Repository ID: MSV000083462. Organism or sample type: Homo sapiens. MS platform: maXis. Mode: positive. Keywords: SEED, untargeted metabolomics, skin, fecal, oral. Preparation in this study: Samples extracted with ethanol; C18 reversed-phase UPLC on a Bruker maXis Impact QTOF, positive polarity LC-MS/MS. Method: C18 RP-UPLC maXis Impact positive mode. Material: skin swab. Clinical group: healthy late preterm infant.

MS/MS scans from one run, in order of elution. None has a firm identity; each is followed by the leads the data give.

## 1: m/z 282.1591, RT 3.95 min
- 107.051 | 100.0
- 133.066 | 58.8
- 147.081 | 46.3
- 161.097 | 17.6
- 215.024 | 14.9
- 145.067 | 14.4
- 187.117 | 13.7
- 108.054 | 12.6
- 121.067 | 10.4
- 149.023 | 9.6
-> Best ion formula, uncertain: C19H21O2+. What was isolated is the M+1 isotope of that ion.

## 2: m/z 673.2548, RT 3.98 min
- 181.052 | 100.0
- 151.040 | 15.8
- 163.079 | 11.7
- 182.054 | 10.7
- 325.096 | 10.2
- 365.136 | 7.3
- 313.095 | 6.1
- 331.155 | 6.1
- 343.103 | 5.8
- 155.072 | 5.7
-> C34H41O14+; most likely C34H40O14 as [M+H]+. No structure assigned. Class: Tannins.
Assigned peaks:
- 151.040: C8H7O3+
- 155.072: C8H11O3+
- 181.052: C9H9O4+
- 313.095: C14H17O8+
- 325.096: C15H17O8+
- 331.155: C19H23O5+
- 343.103: C15H19O9+

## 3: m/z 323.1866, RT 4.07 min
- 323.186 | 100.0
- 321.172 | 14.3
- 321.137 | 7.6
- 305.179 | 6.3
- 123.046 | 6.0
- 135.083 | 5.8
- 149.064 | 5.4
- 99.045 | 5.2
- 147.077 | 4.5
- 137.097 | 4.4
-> Best ion formula, uncertain: C18H27O5+. A better scan would help confirm this.
